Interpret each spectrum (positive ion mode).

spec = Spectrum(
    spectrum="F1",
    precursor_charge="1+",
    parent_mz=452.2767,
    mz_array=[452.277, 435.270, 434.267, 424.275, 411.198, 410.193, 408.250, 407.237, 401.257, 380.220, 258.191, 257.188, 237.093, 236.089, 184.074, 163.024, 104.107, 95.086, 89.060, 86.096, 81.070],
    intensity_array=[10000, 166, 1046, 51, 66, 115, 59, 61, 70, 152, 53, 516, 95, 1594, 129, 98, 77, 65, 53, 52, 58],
    ann=["C26H39NNaO4+ precursor", "", "C26H37NNaO3+ (H2O lost)", "", "", "", "", "", "", "C22H31NNaO3+ (C4H8O lost)", "", "C16H26NaO+ (C10H13NO3 lost)", "", "C10H15NNaO4+", "C10H11NNaO+", "", "C5H14NO+", "C7H11+", "", "", ""]
)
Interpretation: [M+Na]+ of C26H39NO4; a weak lead is Antibiotic PF 1052, CCC(C)C1C(=O)C(=C(O)C2C3C(C)CC(C)CC3C=CC2C2(C)OC2C)C(=O)N1C or something close to it. Observed at 6.6 min.
Ranked candidates for C26H39NO4 [M+Na]+: Antibiotic PF 1052, CCC(C)C1C(=O)C(=C(O)C2C3C(C)CC(C)CC3C=CC2C2(C)OC2C)C(=O)N1C, p=0.54; C=C(C(C)O)C1C=CC2CC(C)CC(C)C2C1C(O)=C1C(=O)C(C(C)CC)N(C)C1=O, p=0.04; Trichobotrysin A, CCC(C)C1C(=O)C(=C(O)C2C3C(C)CCCC3C=C(C)C2C2(C)OC2C)C(=O)N1C, p=0.04; other, p=0.38

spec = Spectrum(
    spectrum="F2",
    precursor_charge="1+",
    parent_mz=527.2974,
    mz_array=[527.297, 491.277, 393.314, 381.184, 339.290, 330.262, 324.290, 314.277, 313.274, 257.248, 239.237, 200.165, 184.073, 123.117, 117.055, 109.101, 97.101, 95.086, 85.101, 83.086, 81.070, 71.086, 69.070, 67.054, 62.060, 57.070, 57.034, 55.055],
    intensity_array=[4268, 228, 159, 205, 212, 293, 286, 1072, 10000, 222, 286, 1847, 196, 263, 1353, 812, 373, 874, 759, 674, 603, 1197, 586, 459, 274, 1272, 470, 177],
    ann=["C29H44NaO7+ precursor", "", "", "", "", "", "", "", "C19H37O3+", "", "", "", "", "", "C5H9O3+", "C8H13+", "", "C7H11+", "C6H13+", "C6H11+", "C6H9+", "C5H11+", "C5H9+", "C5H7+", "", "C4H9+", "C3H5O+", ""]
)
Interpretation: Ion formula probably C29H44NaO7+. Observed at 6.7 min.

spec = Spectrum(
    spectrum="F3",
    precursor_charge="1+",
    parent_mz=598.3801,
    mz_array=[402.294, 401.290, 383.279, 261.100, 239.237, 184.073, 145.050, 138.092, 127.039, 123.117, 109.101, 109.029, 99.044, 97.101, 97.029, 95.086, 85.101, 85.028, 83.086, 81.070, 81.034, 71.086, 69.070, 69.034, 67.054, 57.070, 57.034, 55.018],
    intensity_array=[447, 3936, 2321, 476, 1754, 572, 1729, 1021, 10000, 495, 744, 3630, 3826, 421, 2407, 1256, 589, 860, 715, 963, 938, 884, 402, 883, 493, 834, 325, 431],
    ann=["", "C22H41O6+ (C6H15NO6 lost)", "", "", "C16H31O+", "", "C6H9O4+", "", "C6H7O3+", "C9H15+", "C8H13+", "C6H5O2+", "C5H7O2+", "C7H13+", "C5H5O2+", "C7H11+", "C6H13+", "C4H5O2+", "C6H11+", "C6H9+", "C5H5O+", "C5H11+", "C5H9+", "C4H5O+", "C5H7+", "C4H9+", "", "C3H3O+"]
)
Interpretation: [M+NH4]+ of C28H52O12; a weak lead is alpha,alpha'-Trehalose 6-palmitate, CCCCCCCCCCCCCCCC(=O)OCC1OC(OC2OC(CO)C(O)C(O)C2O)C(O)C(O)C1O or something close to it. Observed at 6.6 min.

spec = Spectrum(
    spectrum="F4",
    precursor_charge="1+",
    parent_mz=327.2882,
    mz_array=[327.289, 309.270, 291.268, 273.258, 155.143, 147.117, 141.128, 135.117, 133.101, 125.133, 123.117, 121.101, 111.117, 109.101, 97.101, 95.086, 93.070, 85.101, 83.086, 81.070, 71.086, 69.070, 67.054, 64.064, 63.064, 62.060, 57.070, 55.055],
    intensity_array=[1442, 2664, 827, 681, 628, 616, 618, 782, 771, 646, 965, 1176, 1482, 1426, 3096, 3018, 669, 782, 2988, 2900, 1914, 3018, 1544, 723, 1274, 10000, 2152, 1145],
    ann=["C20H39O3+ precursor", "", "C20H35O+ (2 H2O lost)", "C20H33+ (3 H2O lost)", "C10H19O+ (C10H20O2 lost)", "C11H15+ (C9H24O3 lost)", "C9H17O+ (C11H22O2 lost)", "C10H15+ (C10H24O3 lost)", "C10H13+ (C10H26O3 lost)", "C9H17+", "C9H15+", "", "C8H15+", "C8H13+", "C7H13+", "C7H11+", "C7H9+", "C6H13+", "C6H11+", "C6H9+", "C5H11+", "C5H9+", "C5H7+", "", "", "", "C4H9+", "C4H7+"]
)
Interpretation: The ion is C20H39O3+. Observed at 6.6 min.

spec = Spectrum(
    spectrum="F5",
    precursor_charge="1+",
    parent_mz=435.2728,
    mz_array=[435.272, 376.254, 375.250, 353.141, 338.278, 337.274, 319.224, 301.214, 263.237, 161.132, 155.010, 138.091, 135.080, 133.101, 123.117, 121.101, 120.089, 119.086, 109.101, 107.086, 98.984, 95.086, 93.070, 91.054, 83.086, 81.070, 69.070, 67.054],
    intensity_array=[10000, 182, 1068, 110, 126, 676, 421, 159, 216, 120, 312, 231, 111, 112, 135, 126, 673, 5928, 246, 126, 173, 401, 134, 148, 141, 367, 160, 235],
    ann=["C23H40NaO6+ precursor", "", "C21H36NaO4+ (C2H4O2 lost)", "", "", "C21H37O3+ (C2H3NaO3 lost)", "C18H32NaO3+ (C5H8O3 lost)", "", "", "", "", "", "", "", "", "", "", "C9H11+", "C8H13+", "", "", "C7H11+", "", "", "", "C6H9+", "", ""]
)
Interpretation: Ion formula probably C23H40NaO6+. Observed at 6.7 min.

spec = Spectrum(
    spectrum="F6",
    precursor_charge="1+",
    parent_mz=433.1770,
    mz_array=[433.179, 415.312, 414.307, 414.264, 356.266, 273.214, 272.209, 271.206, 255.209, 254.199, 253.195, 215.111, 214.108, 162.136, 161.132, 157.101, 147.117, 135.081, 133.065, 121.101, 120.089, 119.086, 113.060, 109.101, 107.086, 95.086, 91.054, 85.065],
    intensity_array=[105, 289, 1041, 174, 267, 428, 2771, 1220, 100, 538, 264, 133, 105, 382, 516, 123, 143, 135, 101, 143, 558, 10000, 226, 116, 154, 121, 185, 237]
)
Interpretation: Small ions: 161.132 C12H17+, 119.086 C9H11+. Observed at 6.8 min.

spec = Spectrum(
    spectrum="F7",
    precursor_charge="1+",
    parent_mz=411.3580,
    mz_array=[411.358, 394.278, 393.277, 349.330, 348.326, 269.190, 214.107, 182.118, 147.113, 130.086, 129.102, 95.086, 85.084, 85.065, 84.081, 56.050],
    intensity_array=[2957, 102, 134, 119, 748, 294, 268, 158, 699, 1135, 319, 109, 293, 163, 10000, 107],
    ann=["C24H47N2O3+ precursor", "", "", "", "C23H42NO+ (CH5NO2 lost)", "", "", "", "C6H15N2O2+", "C6H12NO2+", "", "", "", "", "C5H10N+", ""]
)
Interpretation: A weak lead: FA 18:1 amide of lysine, C24H46N2O3, [M+H]+. Observed at 6.5 min.

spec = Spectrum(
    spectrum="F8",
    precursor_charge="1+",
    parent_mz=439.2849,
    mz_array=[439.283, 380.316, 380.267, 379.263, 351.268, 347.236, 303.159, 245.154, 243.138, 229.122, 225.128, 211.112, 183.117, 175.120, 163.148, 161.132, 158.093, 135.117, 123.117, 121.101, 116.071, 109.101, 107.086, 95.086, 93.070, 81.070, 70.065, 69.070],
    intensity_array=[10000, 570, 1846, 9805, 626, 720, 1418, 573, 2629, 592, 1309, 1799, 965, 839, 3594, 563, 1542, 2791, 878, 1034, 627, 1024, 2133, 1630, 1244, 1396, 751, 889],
    ann=["C28H39O4+ precursor", "", "", "C26H35O2+ (C2H4O2 lost)", "C25H35O+ (C3H4O3 lost)", "", "C18H23O4+ (C10H16 lost)", "C16H21O2+ (C12H18O2 lost)", "C16H19O2+ (C12H20O2 lost)", "C15H17O2+", "C16H17O+", "C15H15O+", "C14H15+", "", "C12H19+", "C12H17+", "", "C10H15+", "C9H15+", "", "", "C8H13+", "C8H11+", "C7H11+", "C7H9+", "C6H9+", "", "C5H9+"]
)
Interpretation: Ion formula probably C28H39O4+. A better scan would help confirm this. Observed at 6.5 min.
Ranked candidates for C28H38O4 [M+H]+: CC(C=CC(C)C1CCC2C3=CC(=O)C4=CC(=O)CCC4(C)C3CCC21C)C(C)C(=O)O (in silico), p=0.15; CC(C=CC(C)C1CCC2C3=C(CCC21C)C1(C)CCC(=O)CC1=CC3=O)C(C)C(=O)O (in silico), p=0.03; other, p=0.82

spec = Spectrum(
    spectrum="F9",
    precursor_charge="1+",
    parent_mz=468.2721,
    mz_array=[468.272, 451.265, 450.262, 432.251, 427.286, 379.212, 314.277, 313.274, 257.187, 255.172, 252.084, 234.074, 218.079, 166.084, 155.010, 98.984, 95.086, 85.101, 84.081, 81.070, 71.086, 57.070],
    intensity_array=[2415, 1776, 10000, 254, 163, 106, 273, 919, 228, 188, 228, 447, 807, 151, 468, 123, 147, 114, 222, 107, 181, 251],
    ann=["C26H39NNaO5+ precursor", "", "C26H37NNaO4+ (H2O lost)", "", "", "", "", "", "", "", "", "C10H13NNaO4+", "C10H13NNaO3+", "", "", "", "", "", "", "", "", ""]
)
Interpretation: Likely formula C26H39NO5 ([M+Na]+, ion C26H39NNaO5+). Observed at 6.4 min.

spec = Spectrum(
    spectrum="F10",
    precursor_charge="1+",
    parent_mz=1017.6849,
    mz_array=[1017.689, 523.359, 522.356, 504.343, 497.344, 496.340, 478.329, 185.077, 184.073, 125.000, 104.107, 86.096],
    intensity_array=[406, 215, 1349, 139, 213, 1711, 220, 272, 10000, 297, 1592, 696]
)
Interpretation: Small ions: 104.107 C5H14NO+, 86.096 C5H12N+. Observed at 6.5 min.

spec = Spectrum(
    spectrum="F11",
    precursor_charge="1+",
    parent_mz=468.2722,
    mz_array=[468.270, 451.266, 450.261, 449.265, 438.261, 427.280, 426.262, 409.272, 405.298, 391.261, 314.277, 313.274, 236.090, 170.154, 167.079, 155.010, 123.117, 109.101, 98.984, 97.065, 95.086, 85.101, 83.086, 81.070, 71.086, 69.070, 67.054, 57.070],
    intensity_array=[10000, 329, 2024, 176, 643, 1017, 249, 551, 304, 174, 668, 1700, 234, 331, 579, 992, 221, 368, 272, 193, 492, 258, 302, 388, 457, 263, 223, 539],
    ann=["C26H39NNaO5+ precursor", "", "C26H37NNaO4+ (H2O lost)", "", "C25H37NNaO4+ (CH2O lost)", "", "C24H37NNaO4+ (C2H2O lost)", "C25H38NaO3+ (CHNO2 lost)", "", "C25H36NaO2+ (CH3NO3 lost)", "", "", "C10H15NNaO4+", "C10H20NO+", "", "", "C9H15+", "C8H13+", "", "C6H9O+", "C7H11+", "C6H13+", "C6H11+", "C6H9+", "C5H11+", "C5H9+", "C5H7+", "C4H9+"]
)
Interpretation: Likely formula C26H39NO5 ([M+Na]+, ion C26H39NNaO5+). Observed at 6.8 min.

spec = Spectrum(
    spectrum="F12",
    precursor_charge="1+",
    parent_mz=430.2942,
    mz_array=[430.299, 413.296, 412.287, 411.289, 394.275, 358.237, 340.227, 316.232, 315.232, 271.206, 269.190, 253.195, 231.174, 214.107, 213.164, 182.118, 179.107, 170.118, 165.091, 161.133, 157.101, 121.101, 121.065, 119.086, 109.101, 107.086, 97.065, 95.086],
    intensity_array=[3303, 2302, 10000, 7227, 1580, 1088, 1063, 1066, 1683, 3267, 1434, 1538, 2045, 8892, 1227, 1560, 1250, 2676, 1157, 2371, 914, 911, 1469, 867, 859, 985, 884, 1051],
    ann=["C26H40NO4+ precursor", "", "", "", "C26H36NO2+ (2 H2O lost)", "C22H32NO3+ (C4H8O lost)", "C22H30NO2+ (C4H10O2 lost)", "", "C21H31O2+ (C5H9NO2 lost)", "C19H27O+ (C7H13NO3 lost)", "C19H25O+ (C7H15NO3 lost)", "C19H25+ (C7H15NO4 lost)", "C16H23O+ (C10H17NO3 lost)", "C10H16NO4+", "C16H21+", "C10H16NO2+", "C11H15O2+", "C9H16NO2+", "C10H13O2+", "C12H17+", "C12H13+", "", "C8H9O+", "C9H11+", "C8H13+", "C8H11+", "C6H9O+", "C7H11+"]
)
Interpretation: Tentatively CCC(C)c1c(O)c(C(=O)C2C3C(C)CC(C)CC3C=CC2C2(C)OC2C)c(O)n1C (C26H39NO4, [M+H]+). Observed at 6.6 min.
Ranked candidates for C26H39NO4 [M+H]+: CCC(C)c1c(O)c(C(=O)C2C3C(C)CC(C)CC3C=CC2C2(C)OC2C)c(O)n1C, p=0.54; C=C(C(C)O)C1C=CC2CC(C)CC(C)C2C1C(O)=C1C(=O)C(C(C)CC)N(C)C1=O, p=0.06; CC1=CC2CC(C)CC(C)C2C(C(=O)C2=C(O)C(C(C)C)N(C)C2=O)C1C1(C)OC1C, p=0.05; CC(C)CC1C(=O)C(=C(O)C2C3C(C)CC(C)CC3C=CC2C2(C)OC2C)C(=O)N1C, p=0.03; other, p=0.32

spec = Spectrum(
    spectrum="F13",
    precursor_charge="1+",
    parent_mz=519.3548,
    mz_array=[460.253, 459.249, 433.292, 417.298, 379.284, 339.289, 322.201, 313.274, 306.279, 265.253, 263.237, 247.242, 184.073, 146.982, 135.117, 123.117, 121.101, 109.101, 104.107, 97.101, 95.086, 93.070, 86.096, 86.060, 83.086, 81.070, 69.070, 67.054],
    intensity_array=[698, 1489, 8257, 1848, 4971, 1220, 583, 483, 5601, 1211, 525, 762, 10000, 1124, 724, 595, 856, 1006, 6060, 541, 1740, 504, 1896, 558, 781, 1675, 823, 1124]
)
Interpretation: Small ions: 135.117 C10H15+, 123.117 C9H15+, 109.101 C8H13+, 104.107 C5H14NO+, 97.101 C7H13+, 95.086 C7H11+, 93.070 C7H9+, 86.096 C5H12N+, 86.060 C4H8NO+, 83.086 C6H11+, 81.070 C6H9+, 69.070 C5H9+, 67.054 C5H7+. Formula candidates: C28H47N4O5+ (score 0.41, explains 92%). Observed at 6.5 min.

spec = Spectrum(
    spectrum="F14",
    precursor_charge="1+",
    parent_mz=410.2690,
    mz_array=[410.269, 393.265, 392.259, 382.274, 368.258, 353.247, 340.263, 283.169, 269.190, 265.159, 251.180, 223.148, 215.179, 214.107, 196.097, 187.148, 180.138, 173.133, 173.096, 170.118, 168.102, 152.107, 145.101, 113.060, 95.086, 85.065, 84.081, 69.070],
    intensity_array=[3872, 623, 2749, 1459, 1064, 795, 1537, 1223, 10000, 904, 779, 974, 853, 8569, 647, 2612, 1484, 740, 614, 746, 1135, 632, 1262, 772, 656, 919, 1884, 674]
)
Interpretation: Mass differences fit H2O to 392.259, CO to 382.274, C2H2O to 368.258. Small ions: 173.133 C13H17+, 170.118 C9H16NO2+, 152.107 C9H14NO+, 145.101 C11H13+, 113.060 C6H9O2+, 95.086 C7H11+, 85.065 C5H9O+, 84.081 C5H10N+, 69.070 C5H9+. Observed at 6.6 min.

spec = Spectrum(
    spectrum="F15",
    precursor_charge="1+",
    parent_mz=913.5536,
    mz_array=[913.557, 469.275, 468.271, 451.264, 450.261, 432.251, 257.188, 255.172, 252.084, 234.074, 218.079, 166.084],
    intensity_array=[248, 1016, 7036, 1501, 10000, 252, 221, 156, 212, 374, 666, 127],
    ann=["C52H78N2NaO10+ precursor", "", "C26H39NNaO5+", "", "C26H37NNaO4+", "", "", "", "", "", "C10H13NNaO3+", ""]
)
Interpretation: Ion formula probably C52H78N2NaO10+. Observed at 6.4 min.

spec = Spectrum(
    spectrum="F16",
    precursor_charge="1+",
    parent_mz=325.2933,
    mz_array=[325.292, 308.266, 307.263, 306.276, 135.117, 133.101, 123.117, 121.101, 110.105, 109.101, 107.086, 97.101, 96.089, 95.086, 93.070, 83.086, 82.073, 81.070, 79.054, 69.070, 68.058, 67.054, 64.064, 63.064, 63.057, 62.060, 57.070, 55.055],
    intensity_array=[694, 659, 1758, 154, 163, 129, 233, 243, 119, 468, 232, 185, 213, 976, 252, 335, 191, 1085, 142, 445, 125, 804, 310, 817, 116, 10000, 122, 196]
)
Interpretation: Probably NAE 18:2, C20H37NO2, as [M+H]+. What was isolated is the M+1 isotope of that ion. Observed at 6.7 min.

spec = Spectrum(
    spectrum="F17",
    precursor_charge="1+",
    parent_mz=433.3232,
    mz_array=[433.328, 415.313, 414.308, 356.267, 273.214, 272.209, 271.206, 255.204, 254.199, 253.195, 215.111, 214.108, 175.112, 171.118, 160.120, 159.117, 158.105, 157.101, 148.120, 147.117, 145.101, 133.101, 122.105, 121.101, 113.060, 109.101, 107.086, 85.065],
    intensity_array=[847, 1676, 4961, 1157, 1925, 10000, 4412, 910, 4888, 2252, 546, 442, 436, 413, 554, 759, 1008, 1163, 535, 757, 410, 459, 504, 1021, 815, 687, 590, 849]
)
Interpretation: Small ions: 159.117 C12H15+, 157.101 C12H13+, 147.117 C11H15+, 113.060 C6H9O2+, 109.101 C8H13+, 107.086 C8H11+, 85.065 C5H9O+. Observed at 6.7 min.

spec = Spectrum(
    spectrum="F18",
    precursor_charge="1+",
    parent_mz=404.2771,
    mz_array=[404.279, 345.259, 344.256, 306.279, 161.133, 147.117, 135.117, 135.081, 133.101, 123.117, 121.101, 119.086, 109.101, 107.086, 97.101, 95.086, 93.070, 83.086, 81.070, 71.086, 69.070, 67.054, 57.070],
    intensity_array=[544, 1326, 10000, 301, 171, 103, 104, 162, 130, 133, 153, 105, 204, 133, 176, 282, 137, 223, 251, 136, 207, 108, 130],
    ann=["C22H39NNaO4+ precursor", "", "C20H35NNaO2+ (C2H4O2 lost)", "", "", "", "", "", "", "", "", "", "", "", "", "", "", "", "", "", "", "", ""]
)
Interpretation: Ion formula probably C22H39NNaO4+. Observed at 6.7 min.

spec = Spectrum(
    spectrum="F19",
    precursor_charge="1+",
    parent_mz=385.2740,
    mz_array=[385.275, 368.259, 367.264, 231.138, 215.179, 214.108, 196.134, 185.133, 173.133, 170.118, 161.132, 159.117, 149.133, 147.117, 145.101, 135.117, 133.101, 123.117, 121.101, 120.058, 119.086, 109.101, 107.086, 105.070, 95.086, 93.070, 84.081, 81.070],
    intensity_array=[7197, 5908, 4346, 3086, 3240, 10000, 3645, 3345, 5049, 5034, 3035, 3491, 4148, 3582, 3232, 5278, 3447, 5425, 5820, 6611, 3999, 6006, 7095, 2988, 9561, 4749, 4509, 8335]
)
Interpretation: Mass differences fit H2O to 367.264. Small ions: 173.133 C13H17+, 170.118 C9H16NO2+, 161.132 C12H17+, 159.117 C12H15+, 149.133 C11H17+, 147.117 C11H15+, 145.101 C11H13+, 135.117 C10H15+, 133.101 C10H13+, 123.117 C9H15+, 119.086 C9H11+, 109.101 C8H13+, 107.086 C8H11+, 105.070 C8H9+, 95.086 C7H11+, 93.070 C7H9+, 84.081 C5H10N+, 81.070 C6H9+. Observed at 6.7 min.

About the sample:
Species: Alternaria
Instrument: Q Exactive
Preparation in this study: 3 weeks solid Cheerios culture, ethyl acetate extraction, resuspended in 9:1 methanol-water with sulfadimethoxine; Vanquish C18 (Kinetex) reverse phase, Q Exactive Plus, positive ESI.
Material: fungal culture extract
Time: 3 weeks
Extract: ethyl acetate
Method: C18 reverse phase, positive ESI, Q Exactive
Title: Chemical and Genetic Fungal Diversity
